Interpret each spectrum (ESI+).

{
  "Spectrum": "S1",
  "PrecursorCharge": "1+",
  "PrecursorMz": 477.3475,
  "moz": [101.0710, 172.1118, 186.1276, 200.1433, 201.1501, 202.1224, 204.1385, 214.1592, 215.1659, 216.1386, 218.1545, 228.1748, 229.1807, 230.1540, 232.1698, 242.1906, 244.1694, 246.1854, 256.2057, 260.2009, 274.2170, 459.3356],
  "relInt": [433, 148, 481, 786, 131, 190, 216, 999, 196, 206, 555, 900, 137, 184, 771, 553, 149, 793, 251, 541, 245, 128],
  "ion": ["C4H9N2O+", "C12H14N+", "C13H16N+", "C14H18N+", "", "C13H16NO+", "C13H18NO+", "C15H20N+", "C15H21N+•", "C14H18NO+", "C14H20NO+", "C16H22N+", "", "C15H20NO+", "C15H22NO+", "C17H24N+", "C16H22NO+", "C16H24NO+", "C18H26N+", "C17H26NO+", "C18H28NO+", "C31H43N2O+ (H2O lost)"]
}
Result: Best ion formula, uncertain: C31H45N2O2+. (p = 0.56). RT 5.8 min.

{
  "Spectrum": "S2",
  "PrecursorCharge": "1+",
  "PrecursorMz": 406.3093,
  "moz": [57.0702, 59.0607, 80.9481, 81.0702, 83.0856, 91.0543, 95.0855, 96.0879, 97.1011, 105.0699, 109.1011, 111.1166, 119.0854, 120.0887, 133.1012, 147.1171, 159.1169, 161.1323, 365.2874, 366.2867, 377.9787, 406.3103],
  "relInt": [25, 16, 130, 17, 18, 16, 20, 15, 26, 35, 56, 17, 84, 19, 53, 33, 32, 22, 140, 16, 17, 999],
  "ion": ["C4H9+", "", "", "C6H9+", "C6H11+", "C7H7+", "C7H11+", "", "C7H13+", "C8H9+", "C8H13+", "C8H15+", "C9H11+", "", "C10H13+", "C11H15+", "C12H15+", "C12H17+", "", "", "", "precursor"]
}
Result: Best ion formula, uncertain: C26H41NNaO+. This ion alone may not settle the call. (p = 0.59). RT 5.9 min.

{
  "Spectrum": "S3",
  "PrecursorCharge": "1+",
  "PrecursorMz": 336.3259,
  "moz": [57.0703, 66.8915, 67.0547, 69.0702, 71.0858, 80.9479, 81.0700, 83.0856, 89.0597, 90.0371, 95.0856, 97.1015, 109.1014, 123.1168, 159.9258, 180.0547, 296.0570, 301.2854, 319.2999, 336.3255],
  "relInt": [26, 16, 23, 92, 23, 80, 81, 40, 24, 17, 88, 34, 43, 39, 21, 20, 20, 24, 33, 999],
  "ion": ["C4H9+", "", "C5H7+", "C5H9+", "C5H11+", "", "C6H9+", "C6H11+", "", "", "C7H11+", "C7H13+", "C8H13+", "C9H15+", "", "", "", "", "C22H39O+ (NH3 lost)", "precursor"]
}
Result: Best ion formula, uncertain: C22H42NO+. (p = 0.82). RT 5.9 min.

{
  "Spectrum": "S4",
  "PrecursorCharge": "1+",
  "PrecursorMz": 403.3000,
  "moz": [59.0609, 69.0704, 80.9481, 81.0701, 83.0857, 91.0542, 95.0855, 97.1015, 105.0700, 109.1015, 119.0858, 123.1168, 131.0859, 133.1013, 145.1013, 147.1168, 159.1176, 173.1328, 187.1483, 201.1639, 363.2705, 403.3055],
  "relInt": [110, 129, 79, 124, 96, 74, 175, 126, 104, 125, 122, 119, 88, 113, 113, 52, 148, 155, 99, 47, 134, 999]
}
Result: Fragments with one fitting formula: 173.1328 C13H17+, 159.1176 C12H15+, 147.1168 C11H15+, 145.1013 C11H13+, 133.1013 C10H13+, 131.0859 C10H11+, 123.1168 C9H15+, 119.0858 C9H11+, 109.1015 C8H13+, 105.0700 C8H9+, 97.1015 C7H13+, 95.0855 C7H11+, 91.0542 C7H7+, 83.0857 C6H11+, 81.0701 C6H9+, 69.0704 C5H9+, 59.0609 C2H7N2+. Formula: undetermined. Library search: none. RT 5.7 min.

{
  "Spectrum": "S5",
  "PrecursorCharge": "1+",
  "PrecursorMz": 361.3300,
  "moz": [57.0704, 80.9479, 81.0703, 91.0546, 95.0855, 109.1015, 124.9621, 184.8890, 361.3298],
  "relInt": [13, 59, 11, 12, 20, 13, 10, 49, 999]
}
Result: Fragments with one fitting formula: 109.1015 C8H13+, 95.0855 C7H11+, 91.0546 C7H7+, 81.0703 C6H9+, 57.0704 C4H9+. Formula: undetermined. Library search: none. RT 5.9 min.

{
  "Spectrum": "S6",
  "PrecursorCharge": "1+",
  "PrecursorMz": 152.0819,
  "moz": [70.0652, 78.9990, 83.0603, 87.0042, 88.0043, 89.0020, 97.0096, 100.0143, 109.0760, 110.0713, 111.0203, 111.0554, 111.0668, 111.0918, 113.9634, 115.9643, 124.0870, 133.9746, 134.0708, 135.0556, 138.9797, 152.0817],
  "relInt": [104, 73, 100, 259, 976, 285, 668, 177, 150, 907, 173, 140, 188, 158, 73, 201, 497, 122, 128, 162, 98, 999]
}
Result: Best ion formula, uncertain: C7H10N3O+. RT 5.8 min.

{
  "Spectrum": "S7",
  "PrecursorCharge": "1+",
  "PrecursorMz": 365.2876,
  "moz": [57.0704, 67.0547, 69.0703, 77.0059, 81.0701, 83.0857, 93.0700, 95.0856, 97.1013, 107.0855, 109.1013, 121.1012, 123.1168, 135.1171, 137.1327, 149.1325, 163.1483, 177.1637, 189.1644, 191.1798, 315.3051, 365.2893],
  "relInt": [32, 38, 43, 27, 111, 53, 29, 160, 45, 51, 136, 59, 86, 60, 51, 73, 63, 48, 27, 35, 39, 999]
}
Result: Fragments with one fitting formula: 163.1483 C12H19+, 149.1325 C11H17+, 137.1327 C10H17+, 135.1171 C10H15+, 123.1168 C9H15+, 121.1012 C9H13+, 109.1013 C8H13+, 107.0855 C8H11+, 97.1013 C7H13+, 95.0856 C7H11+, 93.0700 C7H9+, 83.0857 C6H11+, 81.0701 C6H9+, 69.0703 C5H9+, 67.0547 C5H7+, 57.0704 C4H9+. Candidate ion formulas, none certain: C23H41OS+ (100% of fragment height). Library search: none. RT 5.7 min.

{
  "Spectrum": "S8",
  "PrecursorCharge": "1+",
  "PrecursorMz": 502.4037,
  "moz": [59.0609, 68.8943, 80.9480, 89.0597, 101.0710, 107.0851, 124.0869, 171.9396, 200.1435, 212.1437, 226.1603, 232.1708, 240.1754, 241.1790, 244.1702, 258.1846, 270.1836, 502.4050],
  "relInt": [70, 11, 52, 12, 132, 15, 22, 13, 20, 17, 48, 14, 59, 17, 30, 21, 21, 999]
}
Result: Fragments with one fitting formula: 124.0869 C6H10N3+, 107.0851 C8H11+, 101.0710 C4H9N2O+, 89.0597 C4H9O2+, 59.0609 C2H7N2+. Formula: undetermined. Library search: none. RT 5.7 min.

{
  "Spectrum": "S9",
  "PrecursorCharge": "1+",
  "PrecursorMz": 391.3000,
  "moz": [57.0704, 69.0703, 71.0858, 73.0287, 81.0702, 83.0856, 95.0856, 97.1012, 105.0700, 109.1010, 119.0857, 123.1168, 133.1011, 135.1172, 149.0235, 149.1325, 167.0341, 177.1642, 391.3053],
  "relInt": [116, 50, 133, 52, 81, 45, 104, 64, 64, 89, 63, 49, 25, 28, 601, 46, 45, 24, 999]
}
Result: Fragments with one fitting formula: 149.1325 C11H17+, 123.1168 C9H15+, 119.0857 C9H11+, 109.1010 C8H13+, 105.0700 C8H9+, 97.1012 C7H13+, 95.0856 C7H11+, 83.0856 C6H11+, 81.0702 C6H9+, 73.0287 C3H5O2+, 71.0858 C5H11+, 69.0703 C5H9+, 57.0704 C4H9+. Formula: undetermined. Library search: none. RT 5.8 min.

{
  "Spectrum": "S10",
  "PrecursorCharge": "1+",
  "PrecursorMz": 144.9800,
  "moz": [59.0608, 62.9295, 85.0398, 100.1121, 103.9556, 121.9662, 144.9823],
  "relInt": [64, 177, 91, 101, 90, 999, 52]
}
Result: Likely inorganic or metal-containing ion. This scan alone may not settle the call. (p = 0.76). RT 5.8 min.

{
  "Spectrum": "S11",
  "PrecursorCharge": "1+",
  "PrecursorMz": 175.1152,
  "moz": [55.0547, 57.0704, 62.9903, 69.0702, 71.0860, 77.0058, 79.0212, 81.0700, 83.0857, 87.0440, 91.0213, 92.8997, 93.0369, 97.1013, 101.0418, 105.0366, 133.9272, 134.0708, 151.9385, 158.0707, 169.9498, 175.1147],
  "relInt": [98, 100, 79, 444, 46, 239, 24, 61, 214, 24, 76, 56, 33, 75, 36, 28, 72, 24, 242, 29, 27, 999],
  "ion": ["C4H7+", "C4H9+", "CH3OS+", "C5H9+", "C5H11+", "C2H5OS+ (C7H14 lost)", "C2H7OS+ (C7H12 lost)", "C6H9+ (C3H10OS lost)", "C6H11+ (C3H8OS lost)", "", "C3H7OS+ (C6H12 lost)", "", "C3H9OS+ (C6H10 lost)", "C7H13+ (C2H6OS lost)", "C5H9S+ (C4H10O lost)", "C4H9OS+ (C5H10 lost)", "", "", "", "", "", "precursor"]
}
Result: Best ion formula, uncertain: C9H19OS+. (p = 0.55). RT 5.8 min.
Ranked candidates for C9H18OS [M+H]+: CCCCCCCCC=S=O (in silico) (0.13); none of these (0.87)

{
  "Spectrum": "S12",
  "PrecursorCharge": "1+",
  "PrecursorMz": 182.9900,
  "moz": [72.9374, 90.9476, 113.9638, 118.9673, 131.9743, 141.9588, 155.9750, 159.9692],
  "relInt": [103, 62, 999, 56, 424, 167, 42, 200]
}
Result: Likely inorganic or metal-containing ion. (p = 0.80). RT 5.8 min.

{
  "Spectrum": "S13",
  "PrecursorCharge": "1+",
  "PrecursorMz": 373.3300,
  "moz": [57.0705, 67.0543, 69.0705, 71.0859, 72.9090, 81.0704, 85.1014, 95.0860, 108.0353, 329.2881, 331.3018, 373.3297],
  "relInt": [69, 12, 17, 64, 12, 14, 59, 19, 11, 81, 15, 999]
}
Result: Best ion formula, uncertain: C25H42NO+. What was isolated is the M+1 isotope of that ion. (p = 0.50). RT 5.8 min.

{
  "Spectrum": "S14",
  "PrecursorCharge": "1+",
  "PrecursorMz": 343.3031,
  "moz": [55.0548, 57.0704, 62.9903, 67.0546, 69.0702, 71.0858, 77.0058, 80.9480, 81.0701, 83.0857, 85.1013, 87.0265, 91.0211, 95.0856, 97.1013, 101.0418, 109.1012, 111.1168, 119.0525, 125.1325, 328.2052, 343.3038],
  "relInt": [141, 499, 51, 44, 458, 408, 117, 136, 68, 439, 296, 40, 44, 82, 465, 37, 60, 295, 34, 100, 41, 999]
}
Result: Fragments with one fitting formula: 125.1325 C9H17+, 111.1168 C8H15+, 109.1012 C8H13+, 97.1013 C7H13+, 95.0856 C7H11+, 85.1013 C6H13+, 83.0857 C6H11+, 81.0701 C6H9+, 71.0858 C5H11+, 69.0702 C5H9+, 67.0546 C5H7+, 57.0704 C4H9+, 55.0548 C4H7+. Candidate ion formulas, none certain: C21H43OS+ (93% of fragment height). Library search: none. RT 5.8 min.

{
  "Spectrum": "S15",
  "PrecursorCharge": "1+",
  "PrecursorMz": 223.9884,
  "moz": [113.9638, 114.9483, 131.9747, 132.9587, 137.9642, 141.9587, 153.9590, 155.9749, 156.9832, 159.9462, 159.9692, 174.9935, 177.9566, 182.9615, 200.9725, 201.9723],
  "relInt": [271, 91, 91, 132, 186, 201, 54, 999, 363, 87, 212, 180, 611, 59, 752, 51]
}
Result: Likely inorganic or metal-containing ion. (p = 0.80). RT 5.8 min.

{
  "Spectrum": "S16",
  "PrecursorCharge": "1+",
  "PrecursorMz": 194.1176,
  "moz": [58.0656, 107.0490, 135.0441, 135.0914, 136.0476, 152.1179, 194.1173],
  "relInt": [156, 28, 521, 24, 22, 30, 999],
  "ion": ["C3H8N+", "C7H7O+ (C4H9NO lost)", "C8H7O2+ (C3H9N lost)", "", "", "", "precursor"]
}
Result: Ion C11H16NO2+, likely [M]+ of C11H16NO2; structure open. (p = 0.87). RT 5.8 min.
Ranked candidates for C11H16NO2 [M]+: (4-carboxyphenyl)methyl-trimethylazanium, C[N+](C)(C)Cc1ccc(C(=O)O)cc1 (0.57); (3-carboxyphenyl)methyl-trimethylazanium, C[N+](C)(C)Cc1cccc(C(=O)O)c1 (0.06); none of these (0.37)

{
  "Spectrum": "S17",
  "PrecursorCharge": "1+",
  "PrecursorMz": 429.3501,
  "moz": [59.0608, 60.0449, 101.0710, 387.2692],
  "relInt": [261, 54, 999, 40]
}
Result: Fragments with one fitting formula: 101.0710 C4H9N2O+, 60.0449 C2H6NO+, 59.0608 C2H7N2+. Candidate ion formulas, none certain: C27H45N2O2+ (73% of fragment height). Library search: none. RT 5.7 min.

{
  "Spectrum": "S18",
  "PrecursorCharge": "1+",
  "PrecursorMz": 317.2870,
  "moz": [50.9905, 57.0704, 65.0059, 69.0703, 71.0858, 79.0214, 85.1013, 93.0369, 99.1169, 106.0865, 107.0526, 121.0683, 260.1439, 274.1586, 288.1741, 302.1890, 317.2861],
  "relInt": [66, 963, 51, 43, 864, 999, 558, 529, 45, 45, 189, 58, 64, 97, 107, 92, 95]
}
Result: Fragments with one fitting formula: 85.1013 C6H13+, 71.0858 C5H11+, 57.0704 C4H9+. Formula: undetermined. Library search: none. RT 5.8 min.

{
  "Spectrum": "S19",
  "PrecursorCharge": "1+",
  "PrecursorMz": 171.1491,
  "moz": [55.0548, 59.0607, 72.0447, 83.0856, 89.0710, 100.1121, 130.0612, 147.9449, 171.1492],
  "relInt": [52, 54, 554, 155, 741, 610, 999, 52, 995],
  "ion": ["C4H7+", "C2H7N2+", "C3H6NO+ (C6H13N lost)", "C6H11+ (C3H8N2O lost)", "C3H9N2O+ (C6H10 lost)", "C6H14N+ (C3H5NO lost)", "", "", "precursor"]
}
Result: Ion C9H19N2O+, likely [M+H]+ of C9H18N2O; structure open. (p = 0.92). RT 5.8 min.

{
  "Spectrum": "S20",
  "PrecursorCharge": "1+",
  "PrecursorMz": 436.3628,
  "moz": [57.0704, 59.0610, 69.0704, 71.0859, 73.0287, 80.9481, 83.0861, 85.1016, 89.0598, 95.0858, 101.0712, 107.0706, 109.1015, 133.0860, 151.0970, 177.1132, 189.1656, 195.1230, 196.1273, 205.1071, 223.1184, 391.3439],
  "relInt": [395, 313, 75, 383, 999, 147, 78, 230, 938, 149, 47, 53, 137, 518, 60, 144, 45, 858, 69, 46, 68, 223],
  "ion": ["C4H9+", "", "C5H9+", "C5H11+", "C3H5O2+", "", "C6H11+", "C6H13+", "", "C7H11+", "", "C4H11O3+", "C8H13+", "", "C6H15O4+", "", "", "C8H19O5+", "", "C9H17O5+", "C9H19O6+", "C22H47O5+ (CH3NO lost)"]
}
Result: Ion C23H50NO6+, likely [M+NH4]+ of C23H46O6; structure open. Likely class: Carboxylic acids and derivatives. (p = 0.88). RT 5.8 min.
Ranked candidates for C23H46O6 [M+NH4]+: CCCCCCCCCCCCCCOCCOCCOCCOCCOC=O (in silico) (0.21); none of these (0.79)

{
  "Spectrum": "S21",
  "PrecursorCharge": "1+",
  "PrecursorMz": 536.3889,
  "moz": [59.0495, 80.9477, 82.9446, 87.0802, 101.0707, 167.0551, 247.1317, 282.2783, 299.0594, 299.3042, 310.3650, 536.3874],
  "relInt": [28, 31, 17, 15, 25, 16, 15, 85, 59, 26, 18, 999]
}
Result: Fragments with one fitting formula: 101.0707 C4H9N2O+, 59.0495 C3H7O+. Formula: undetermined. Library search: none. RT 5.7 min.

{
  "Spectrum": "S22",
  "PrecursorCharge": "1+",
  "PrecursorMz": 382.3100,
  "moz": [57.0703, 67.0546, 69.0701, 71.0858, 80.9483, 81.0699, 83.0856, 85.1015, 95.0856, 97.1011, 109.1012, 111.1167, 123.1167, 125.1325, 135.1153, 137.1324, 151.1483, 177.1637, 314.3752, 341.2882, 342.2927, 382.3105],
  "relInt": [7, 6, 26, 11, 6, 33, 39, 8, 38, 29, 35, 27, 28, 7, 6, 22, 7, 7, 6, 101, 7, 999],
  "ion": ["C4H9+", "C5H7+", "C5H9+", "C5H11+", "", "C6H9+", "C6H11+", "C6H13+", "C7H11+", "C7H13+", "C8H13+", "C8H15+", "C9H15+", "C9H17+", "", "C10H17+", "C11H19+", "C13H21+", "", "", "", "precursor"]
}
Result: Best ion formula, uncertain: C26H40NO+. (p = 0.56). RT 5.9 min.

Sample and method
Source given for the study: environmental samples
Acquired on: Q Exactive
Preparation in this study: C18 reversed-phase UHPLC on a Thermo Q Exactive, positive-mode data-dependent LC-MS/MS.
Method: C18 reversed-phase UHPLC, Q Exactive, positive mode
Data set: EMP 500 Metabolomics
